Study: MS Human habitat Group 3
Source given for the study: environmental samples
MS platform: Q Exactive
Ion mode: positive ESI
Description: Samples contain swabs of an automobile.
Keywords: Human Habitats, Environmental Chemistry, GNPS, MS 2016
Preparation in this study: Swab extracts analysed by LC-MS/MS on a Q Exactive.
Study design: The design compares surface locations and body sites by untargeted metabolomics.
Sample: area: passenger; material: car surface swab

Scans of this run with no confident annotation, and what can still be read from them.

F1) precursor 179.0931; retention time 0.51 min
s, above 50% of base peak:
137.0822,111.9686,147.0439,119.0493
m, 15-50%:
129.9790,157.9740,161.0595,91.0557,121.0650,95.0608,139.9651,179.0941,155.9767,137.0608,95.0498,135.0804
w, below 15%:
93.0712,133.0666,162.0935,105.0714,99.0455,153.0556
Ion formula probably C8H11N4O+. A better scan would help confirm this.

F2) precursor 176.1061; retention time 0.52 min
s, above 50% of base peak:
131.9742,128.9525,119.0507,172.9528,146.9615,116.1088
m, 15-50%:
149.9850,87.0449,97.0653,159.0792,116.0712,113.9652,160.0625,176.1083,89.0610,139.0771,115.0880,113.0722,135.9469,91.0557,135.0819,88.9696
Ion formula probably C11H14NO+. Another ion of the same compound would help confirm this. Much of the strong signal is not assigned to this ion.

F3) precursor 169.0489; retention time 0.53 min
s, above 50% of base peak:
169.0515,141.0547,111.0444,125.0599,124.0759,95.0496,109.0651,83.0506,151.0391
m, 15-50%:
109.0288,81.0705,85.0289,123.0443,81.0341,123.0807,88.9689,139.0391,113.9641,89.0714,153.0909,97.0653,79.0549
The ion at 85.0289 would be the monomer if this is a proton-bound dimer. Neutral losses: H2O to 151.0391, CO to 141.0547, CO2 to 125.0599, C2H2O3 to 95.0496. Small ions: 141.0547 C7H9O3+, 139.0391 C7H7O3+, 125.0599 C7H9O2+, 123.0443 C7H7O2+, 111.0444 C6H7O2+, 109.0651 C7H9O+, 109.0288 C6H5O2+, 97.0653 C6H9O+, 95.0496 C6H7O+, 89.0714 C3H9N2O+, 85.0289 C4H5O2+, 81.0705 C6H9+, 81.0341 C5H5O+, 79.0549 C6H7+.

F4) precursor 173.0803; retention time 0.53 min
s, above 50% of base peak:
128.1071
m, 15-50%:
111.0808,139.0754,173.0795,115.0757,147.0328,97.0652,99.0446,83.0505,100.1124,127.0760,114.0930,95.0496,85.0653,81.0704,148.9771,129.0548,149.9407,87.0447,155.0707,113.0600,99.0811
Ion formula probably C8H13O4+. A better scan would help confirm this.

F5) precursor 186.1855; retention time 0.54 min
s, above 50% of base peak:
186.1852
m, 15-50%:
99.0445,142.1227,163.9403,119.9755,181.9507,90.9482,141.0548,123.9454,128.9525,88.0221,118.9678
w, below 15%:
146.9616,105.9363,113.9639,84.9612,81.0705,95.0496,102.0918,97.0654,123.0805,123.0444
Ion formula probably C11H24NO+. A better scan would help confirm this. Much of the strong signal is not assigned to this ion.

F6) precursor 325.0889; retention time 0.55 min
s, above 50% of base peak:
192.0766,325.0891 [C13H18NaO8+ (precursor)]
m, 15-50%:
193.0802
w, below 15%:
184.0735 [C9H12O4+•],104.1086,194.0925,85.0291 [C4H5O2+],150.0682,194.0587,169.0666,89.0610
Ion formula probably C13H18NaO8+. Confidence 0.85.

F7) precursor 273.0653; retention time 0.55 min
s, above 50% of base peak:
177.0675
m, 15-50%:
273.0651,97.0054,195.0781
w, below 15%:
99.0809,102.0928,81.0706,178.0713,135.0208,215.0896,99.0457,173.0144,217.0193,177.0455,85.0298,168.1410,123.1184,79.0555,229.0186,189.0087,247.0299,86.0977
Small ions: 99.0809 C6H11O+, 81.0706 C6H9+.

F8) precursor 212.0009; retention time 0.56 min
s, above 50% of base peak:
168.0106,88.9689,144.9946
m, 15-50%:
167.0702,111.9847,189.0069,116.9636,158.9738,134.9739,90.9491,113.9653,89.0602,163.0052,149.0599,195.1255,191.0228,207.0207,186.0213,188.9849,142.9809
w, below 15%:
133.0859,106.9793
Likely iron adduct ion: FeC7H10NO3+. Confidence 0.93.
